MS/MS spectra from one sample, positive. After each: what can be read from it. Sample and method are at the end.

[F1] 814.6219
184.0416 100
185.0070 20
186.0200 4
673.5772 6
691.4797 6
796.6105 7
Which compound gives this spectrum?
Ion formula probably C46H87NO8P+. What was isolated is the M+2 isotope of that ion. RT 21.8 min.

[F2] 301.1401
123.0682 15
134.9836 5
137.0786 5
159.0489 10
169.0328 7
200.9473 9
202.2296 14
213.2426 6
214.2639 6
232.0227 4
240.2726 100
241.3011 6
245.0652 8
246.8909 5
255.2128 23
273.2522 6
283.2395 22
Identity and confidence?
Ion formula C16H22NaO4+; adduct and structure open. Another ion of the same compound would help confirm this. Some main peaks are unassigned, so the spectrum may be mixed. RT 22.5 min.

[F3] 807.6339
146.9819 11 C2H5NaO4P+
624.5697 100
748.5629 41 C42H80NNaO6P+ loss of C3H9N
807.6362 4 precursor
Identity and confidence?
A weak lead: SM 40:2;O2, C45H89N2O6P, [M+Na]+. (p = 0.51). RT 22.2 min.

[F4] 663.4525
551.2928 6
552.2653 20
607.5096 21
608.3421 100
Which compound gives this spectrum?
Ion formula C42H64O4P+; adduct and structure open. A better scan would help confirm this. Some main peaks are unassigned, so the spectrum may be mixed. RT 21.1 min.

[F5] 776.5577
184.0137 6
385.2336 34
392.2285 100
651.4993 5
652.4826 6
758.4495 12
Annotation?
Ion formula C45H79NO7P+; adduct and structure open. A better scan would help confirm this. RT 21.4 min.

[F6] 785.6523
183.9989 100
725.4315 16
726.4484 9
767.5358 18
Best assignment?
Ion formula C45H90N2O6P+; adduct and structure open. A better scan would help confirm this. RT 21.9 min.

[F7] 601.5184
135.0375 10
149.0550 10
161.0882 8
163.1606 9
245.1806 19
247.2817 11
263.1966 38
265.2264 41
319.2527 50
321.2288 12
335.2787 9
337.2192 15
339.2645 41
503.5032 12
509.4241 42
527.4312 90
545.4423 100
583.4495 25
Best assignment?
Ion formula probably C39H69O4+. A better scan would help confirm this. Some main peaks are unassigned, so the spectrum may be mixed. RT 22.4 min.

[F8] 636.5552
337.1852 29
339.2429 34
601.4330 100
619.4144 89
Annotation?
Ion formula probably C39H74NO5+. Another ion of the same compound would help confirm this. Some main peaks are unassigned, so the spectrum may be mixed. RT 22.4 min.

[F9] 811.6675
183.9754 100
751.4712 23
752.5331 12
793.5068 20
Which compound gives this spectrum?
Ion formula probably C47H92N2O6P+. A better scan would help confirm this. RT 22.5 min.

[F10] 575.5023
122.9769 7
135.0027 10
137.0537 8
147.0302 9
149.0340 10
163.0655 13
175.1322 10 C9H19O3+
177.0955 9
237.0972 8
239.1631 29 C14H23O3+
245.1732 31
263.1790 73 C20H23+
265.2793 8
301.1797 9
313.2293 91
319.2264 100 C20H31O3+
339.2423 14
501.5014 18 C35H65O+ loss of C2H2O3
What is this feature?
Ion formula probably C37H67O4+. (p = 0.80). RT 22.3 min.

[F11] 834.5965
146.9819 45 C2H5NaO4P+
629.5513 26 C41H73O4+
651.5324 100
775.5255 52 C43H77NaO8P+ loss of C3H9N
834.5991 26 precursor
What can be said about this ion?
Ion formula probably C46H86NNaO8P+. (p = 0.59). RT 21.3 min.

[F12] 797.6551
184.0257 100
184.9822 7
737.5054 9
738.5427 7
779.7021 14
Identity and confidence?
Ion formula probably C46H90N2O6P+. A better scan would help confirm this. RT 21.5 min.

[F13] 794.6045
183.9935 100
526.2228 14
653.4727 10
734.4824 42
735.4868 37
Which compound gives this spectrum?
Ion formula probably C44H86NNaO7P+. Another ion of the same compound would help confirm this. RT 21.5 min.

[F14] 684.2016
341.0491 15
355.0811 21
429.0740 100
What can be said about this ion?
Likely siloxane background ion. A better scan would help confirm this. (p = 0.93). RT 21.5 min.

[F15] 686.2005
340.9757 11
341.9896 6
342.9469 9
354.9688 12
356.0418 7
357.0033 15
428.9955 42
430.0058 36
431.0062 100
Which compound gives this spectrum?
Likely siloxane background ion. A better scan would help confirm this. (p = 0.93). RT 21.5 min.

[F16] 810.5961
146.9819 100 C2H5NaO4P+
184.0735 36
467.2540 6 C23H41NaO6P+
605.5514 52 C39H73O4+
626.5754 5
627.5322 71
751.5246 22 C41H77NaO8P+ loss of C3H9N
810.5987 8 precursor
Annotation?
Ion formula C44H86NNaO8P+; adduct and structure open. A better scan would help confirm this. (p = 0.92). RT 21.9 min.

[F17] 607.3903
439.2034 27 C26H32O4P+
495.2660 100 C30H40O4P+
551.3290 22 C34H48O4P+ loss of C4H8
Annotation?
C38H56O4P+; most likely C38H55O4P as [M+H]+. No structure assigned. (p = 0.88). RT 21.1 min.
Ranked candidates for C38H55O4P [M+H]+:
- CC(C)(C)c1ccc(OP(=O)(Oc2ccc(C(C)(C)C)cc2C(C)(C)C)Oc2ccc(C(C)(C)C)cc2C(C)(C)C)cc1 (in silico), p=16%
- (2-tert-butylphenyl) bis(2,4-ditert-butylphenyl) phosphate, CC(C)(C)c1ccc(OP(=O)(Oc2ccccc2C(C)(C)C)Oc2ccc(C(C)(C)C)cc2C(C)(C)C)c(C(C)(C)C)c1, p=4%
- none of these, p=80%

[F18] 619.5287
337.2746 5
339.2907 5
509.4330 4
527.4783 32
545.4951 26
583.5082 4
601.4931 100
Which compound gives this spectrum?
Ion formula C39H71O5+; adduct and structure open. A better scan would help confirm this. Some main peaks are unassigned, so the spectrum may be mixed. RT 22.5 min.

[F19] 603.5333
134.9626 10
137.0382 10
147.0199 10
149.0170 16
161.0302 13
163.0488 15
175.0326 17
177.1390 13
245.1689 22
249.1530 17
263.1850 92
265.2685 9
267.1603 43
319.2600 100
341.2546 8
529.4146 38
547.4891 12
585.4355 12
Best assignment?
Ion formula probably C39H71O4+. Some main peaks are unassigned, so the spectrum may be mixed. RT 21.2 min.

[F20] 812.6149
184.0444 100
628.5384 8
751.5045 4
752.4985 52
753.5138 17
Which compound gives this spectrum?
Ion formula probably C46H87NO8P+. RT 21.9 min.

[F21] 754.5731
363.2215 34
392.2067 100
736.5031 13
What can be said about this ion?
Ion formula C43H81NO7P+; adduct and structure open. A better scan would help confirm this. RT 22.3 min.

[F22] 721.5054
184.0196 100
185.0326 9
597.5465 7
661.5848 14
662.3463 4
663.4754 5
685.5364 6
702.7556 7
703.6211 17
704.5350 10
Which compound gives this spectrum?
Ion formula probably C38H73O12+. A better scan would help confirm this. RT 21.7 min.

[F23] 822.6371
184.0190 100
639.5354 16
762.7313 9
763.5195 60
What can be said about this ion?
Ion formula probably C48H89NO7P+. A better scan would help confirm this. Some main peaks are unassigned, so the spectrum may be mixed. RT 21.6 min.

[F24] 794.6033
184.0366 100 C4H11NO5P+
554.3600 12 C30H53NO6P+
653.5866 17 C44H77O3+
734.5341 7
Which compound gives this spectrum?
A weak lead: PC 38:3, C46H86NO8P, [M+H-H2O]+. A better scan would help confirm this. (p = 0.53). RT 21.0 min.

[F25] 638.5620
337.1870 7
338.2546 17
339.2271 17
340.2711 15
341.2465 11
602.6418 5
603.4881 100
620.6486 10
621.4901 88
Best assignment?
Ion formula probably C39H74NO5+. What was isolated is the M+2 isotope of that ion. RT 22.5 min.

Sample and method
MS platform: LTQ Velos ETD
Run type: pooled QC
Method: LC-MS/MS lipidomics positive mode
Data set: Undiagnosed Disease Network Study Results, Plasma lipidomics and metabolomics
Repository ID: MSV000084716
